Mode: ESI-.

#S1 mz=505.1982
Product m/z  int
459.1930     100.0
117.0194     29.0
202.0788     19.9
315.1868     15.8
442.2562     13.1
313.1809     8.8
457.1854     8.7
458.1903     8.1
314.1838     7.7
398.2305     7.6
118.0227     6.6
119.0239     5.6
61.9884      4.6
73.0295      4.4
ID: Tentative composition C28H29N2O7-.
Peaks:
459.1930 = C27H27N2O5-
315.1868 = C22H23N2-
313.1809 = C20H25O3-
117.0194 = C4H5O4-
73.0295 = C3H5O2-

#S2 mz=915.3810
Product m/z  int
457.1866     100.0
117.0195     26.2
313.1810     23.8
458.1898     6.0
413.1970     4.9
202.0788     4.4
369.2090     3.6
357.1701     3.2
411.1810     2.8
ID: Tentative composition C50H59O16-.
Peaks:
457.1866 = C25H29O8-
413.1970 = C24H29O6-
313.1810 = C20H25O3-
117.0195 = C4H5O4-

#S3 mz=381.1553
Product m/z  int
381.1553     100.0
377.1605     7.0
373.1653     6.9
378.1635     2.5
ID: Tentative composition C19H25O8-. Possibly formed in the source.

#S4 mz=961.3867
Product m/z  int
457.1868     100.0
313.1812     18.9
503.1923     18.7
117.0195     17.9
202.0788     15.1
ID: Tentative composition C51H61O18-. This ion alone may not settle the call.
Peaks:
503.1923 = C26H31O10-
457.1868 = C25H29O8-
313.1812 = C20H25O3-
117.0195 = C4H5O4-

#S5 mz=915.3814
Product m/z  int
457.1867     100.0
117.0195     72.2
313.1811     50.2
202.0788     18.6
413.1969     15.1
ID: Tentative composition C50H59O16-.
Peaks:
457.1867 = C25H29O8-
413.1969 = C24H29O6-
313.1811 = C20H25O3-
117.0195 = C4H5O4-

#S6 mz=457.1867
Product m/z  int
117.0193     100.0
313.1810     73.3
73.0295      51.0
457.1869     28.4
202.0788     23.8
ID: Tentative composition C25H29O8-. This ion alone may not settle the call.
Peaks:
457.1869 = C25H29O8- precursor
313.1810 = C20H25O3-
117.0193 = C4H5O4-
73.0295 = C3H5O2-

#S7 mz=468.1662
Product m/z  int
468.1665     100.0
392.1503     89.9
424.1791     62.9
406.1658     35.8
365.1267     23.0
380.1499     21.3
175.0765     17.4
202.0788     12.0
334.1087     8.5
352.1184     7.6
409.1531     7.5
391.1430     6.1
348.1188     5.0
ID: C25H26NO8-; most likely C25H27NO8 as [M-H]-. No structure assigned.
Peaks:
468.1665 = C25H26NO8- precursor
406.1658 = C24H24NO5-
392.1503 = C23H22NO5-
380.1499 = C22H22NO5-
365.1267 = C21H19NO5-•
352.1184 = C20H18NO5-
334.1087 = C20H16NO4-
175.0765 = C11H11O2-

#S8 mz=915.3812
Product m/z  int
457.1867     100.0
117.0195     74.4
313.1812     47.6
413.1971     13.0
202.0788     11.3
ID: Tentative composition C50H59O16-.
Peaks:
457.1867 = C25H29O8-
413.1971 = C24H29O6-
313.1812 = C20H25O3-
117.0195 = C4H5O4-

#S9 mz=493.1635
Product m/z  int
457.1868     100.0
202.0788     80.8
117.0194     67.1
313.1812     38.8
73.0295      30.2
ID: Tentative composition C25H30ClO8-.
Peaks:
457.1868 = C25H29O8-
313.1812 = C20H25O3-
117.0194 = C4H5O4-
73.0295 = C3H5O2-
Chance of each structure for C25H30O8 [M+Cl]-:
0.15 CC12C=CC(=O)C=C1CCC1C2C(=O)CC2(C)C1CCC2(O)C(=O)COC(=O)CCC(=O)O
0.85 other

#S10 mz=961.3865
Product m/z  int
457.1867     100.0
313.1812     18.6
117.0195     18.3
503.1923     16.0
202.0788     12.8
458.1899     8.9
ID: Tentative composition C51H61O18-. This ion alone may not settle the call.
Peaks:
503.1923 = C26H31O10-
457.1867 = C25H29O8-
313.1812 = C20H25O3-
117.0195 = C4H5O4-

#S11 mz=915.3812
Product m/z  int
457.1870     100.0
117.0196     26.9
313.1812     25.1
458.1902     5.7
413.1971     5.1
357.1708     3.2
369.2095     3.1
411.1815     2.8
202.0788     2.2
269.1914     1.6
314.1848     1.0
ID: Tentative composition C50H59O16-.
Peaks:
457.1870 = C25H29O8-
413.1971 = C24H29O6-
313.1812 = C20H25O3-
117.0196 = C4H5O4-

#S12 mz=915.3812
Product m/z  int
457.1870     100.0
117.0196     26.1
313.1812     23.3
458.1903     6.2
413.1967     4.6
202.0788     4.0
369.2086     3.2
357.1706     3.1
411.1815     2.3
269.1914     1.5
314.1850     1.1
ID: Tentative composition C50H59O16-.
Peaks:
457.1870 = C25H29O8-
413.1967 = C24H29O6-
313.1812 = C20H25O3-
117.0196 = C4H5O4-

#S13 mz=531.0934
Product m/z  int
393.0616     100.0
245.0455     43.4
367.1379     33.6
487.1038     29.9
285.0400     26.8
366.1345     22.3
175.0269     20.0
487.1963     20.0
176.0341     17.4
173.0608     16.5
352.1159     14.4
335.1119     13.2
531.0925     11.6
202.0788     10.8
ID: C28H19O11-; most likely C28H20O11 as [M-H]-. No structure assigned.
Peaks:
531.0925 = C28H19O11- precursor
487.1038 = C27H19O9-
393.0616 = C21H13O8-
285.0400 = C15H9O6-
245.0455 = C13H9O5-
173.0608 = C11H9O2-

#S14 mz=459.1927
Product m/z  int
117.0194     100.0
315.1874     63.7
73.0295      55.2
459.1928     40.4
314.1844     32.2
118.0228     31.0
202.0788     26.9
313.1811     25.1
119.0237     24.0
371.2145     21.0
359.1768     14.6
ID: Fragments with one fitting formula: 117.0194 C4H5O4-, 73.0295 C3H5O2-.

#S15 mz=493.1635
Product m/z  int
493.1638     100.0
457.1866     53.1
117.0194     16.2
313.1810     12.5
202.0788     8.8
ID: Tentative composition C25H30ClO8-.
Peaks:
493.1638 = C25H30ClO8- precursor
457.1866 = C25H29O8-
313.1810 = C20H25O3-
117.0194 = C4H5O4-
Chance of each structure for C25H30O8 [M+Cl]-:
0.15 CC12C=CC(=O)C=C1CCC1C2C(=O)CC2(C)C1CCC2(O)C(=O)COC(=O)CCC(=O)O
0.85 other

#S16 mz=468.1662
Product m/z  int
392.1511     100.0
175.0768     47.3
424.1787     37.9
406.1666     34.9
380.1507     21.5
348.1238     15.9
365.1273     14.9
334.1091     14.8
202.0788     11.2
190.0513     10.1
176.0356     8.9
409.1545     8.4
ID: C25H26NO8-; most likely C25H27NO8 as [M-H]-. No structure assigned.
Peaks:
406.1666 = C24H24NO5-
392.1511 = C23H22NO5-
380.1507 = C22H22NO5-
365.1273 = C21H19NO5-•
348.1238 = C21H18NO4-
334.1091 = C20H16NO4-
190.0513 = C10H8NO3-
176.0356 = C9H6NO3-
175.0768 = C11H11O2-

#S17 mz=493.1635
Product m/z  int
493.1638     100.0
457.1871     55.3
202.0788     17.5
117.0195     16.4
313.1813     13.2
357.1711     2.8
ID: Tentative composition C25H30ClO8-.
Peaks:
493.1638 = C25H30ClO8- precursor
457.1871 = C25H29O8-
357.1711 = C21H25O5-
313.1813 = C20H25O3-
117.0195 = C4H5O4-
Chance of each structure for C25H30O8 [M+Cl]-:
0.15 CC12C=CC(=O)C=C1CCC1C2C(=O)CC2(C)C1CCC2(O)C(=O)COC(=O)CCC(=O)O
0.85 other

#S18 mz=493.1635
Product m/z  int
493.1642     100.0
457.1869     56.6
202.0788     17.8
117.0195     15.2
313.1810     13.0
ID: Tentative composition C25H30ClO8-.
Peaks:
493.1642 = C25H30ClO8- precursor
457.1869 = C25H29O8-
313.1810 = C20H25O3-
117.0195 = C4H5O4-
Chance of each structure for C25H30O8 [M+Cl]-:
0.15 CC12C=CC(=O)C=C1CCC1C2C(=O)CC2(C)C1CCC2(O)C(=O)COC(=O)CCC(=O)O
0.85 other

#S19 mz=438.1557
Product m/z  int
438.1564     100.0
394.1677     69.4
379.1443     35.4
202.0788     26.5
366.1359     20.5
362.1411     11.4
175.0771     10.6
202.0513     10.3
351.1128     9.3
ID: C24H24NO7-; most likely C24H25NO7 as [M-H]-. No structure assigned.

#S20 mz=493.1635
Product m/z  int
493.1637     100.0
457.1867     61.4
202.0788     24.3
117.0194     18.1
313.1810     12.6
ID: Tentative composition C25H30ClO8-.
Peaks:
493.1637 = C25H30ClO8- precursor
457.1867 = C25H29O8-
313.1810 = C20H25O3-
117.0194 = C4H5O4-
Chance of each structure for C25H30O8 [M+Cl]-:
0.15 CC12C=CC(=O)C=C1CCC1C2C(=O)CC2(C)C1CCC2(O)C(=O)COC(=O)CCC(=O)O
0.85 other

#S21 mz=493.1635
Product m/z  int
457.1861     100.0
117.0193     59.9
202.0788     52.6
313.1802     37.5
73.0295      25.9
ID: Tentative composition C25H30ClO8-.
Peaks:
457.1861 = C25H29O8-
313.1802 = C20H25O3-
117.0193 = C4H5O4-
73.0295 = C3H5O2-
Chance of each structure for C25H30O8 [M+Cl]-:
0.15 CC12C=CC(=O)C=C1CCC1C2C(=O)CC2(C)C1CCC2(O)C(=O)COC(=O)CCC(=O)O
0.85 other

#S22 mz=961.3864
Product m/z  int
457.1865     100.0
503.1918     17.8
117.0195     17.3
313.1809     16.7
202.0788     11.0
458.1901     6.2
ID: Tentative composition C51H61O18-. This ion alone may not settle the call.
Peaks:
503.1918 = C26H31O10-
457.1865 = C25H29O8-
313.1809 = C20H25O3-
117.0195 = C4H5O4-

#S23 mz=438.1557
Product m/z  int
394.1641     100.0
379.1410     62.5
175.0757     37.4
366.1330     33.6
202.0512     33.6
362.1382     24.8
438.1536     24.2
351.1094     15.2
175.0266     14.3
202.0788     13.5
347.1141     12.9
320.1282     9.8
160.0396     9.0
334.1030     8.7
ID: C24H24NO7-; most likely C24H25NO7 as [M-H]-. No structure assigned.

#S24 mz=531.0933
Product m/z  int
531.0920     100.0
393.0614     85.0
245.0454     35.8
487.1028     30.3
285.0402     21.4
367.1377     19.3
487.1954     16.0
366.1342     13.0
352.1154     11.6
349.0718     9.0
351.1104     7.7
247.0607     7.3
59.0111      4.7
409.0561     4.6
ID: C28H19O11-; most likely C28H20O11 as [M-H]-. No structure assigned.
Peaks:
531.0920 = C28H19O11- precursor
487.1028 = C27H19O9-
409.0561 = C21H13O9-
393.0614 = C21H13O8-
349.0718 = C20H13O6-
285.0402 = C15H9O6-
247.0607 = C13H11O5-
245.0454 = C13H9O5-

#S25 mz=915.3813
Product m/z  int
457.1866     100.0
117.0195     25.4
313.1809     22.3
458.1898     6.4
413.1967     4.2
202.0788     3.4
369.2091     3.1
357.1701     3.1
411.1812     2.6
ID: Tentative composition C50H59O16-.
Peaks:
457.1866 = C25H29O8-
413.1967 = C24H29O6-
313.1809 = C20H25O3-
117.0195 = C4H5O4-

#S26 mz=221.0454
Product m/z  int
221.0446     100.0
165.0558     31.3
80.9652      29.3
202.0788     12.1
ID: The ion is C11H9O5-.

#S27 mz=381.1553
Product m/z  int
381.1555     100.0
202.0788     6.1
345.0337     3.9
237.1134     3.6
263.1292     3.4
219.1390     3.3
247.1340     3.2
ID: Tentative composition C19H25O8-.
Peaks:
381.1555 = C19H25O8- precursor
263.1292 = C15H19O4-
247.1340 = C15H19O3-
237.1134 = C13H17O4-
219.1390 = C14H19O2-

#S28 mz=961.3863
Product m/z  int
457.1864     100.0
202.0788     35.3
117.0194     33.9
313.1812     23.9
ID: Tentative composition C51H61O18-. This ion alone may not settle the call.
Peaks:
457.1864 = C25H29O8-
313.1812 = C20H25O3-
117.0194 = C4H5O4-

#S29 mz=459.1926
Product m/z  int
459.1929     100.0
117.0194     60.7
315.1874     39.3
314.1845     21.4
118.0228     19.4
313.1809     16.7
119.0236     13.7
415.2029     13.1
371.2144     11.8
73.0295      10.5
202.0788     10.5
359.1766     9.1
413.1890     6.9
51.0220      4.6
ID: Precursor loses CO2 to 415.2029. Fragments with one fitting formula: 117.0194 C4H5O4-, 73.0295 C3H5O2-.
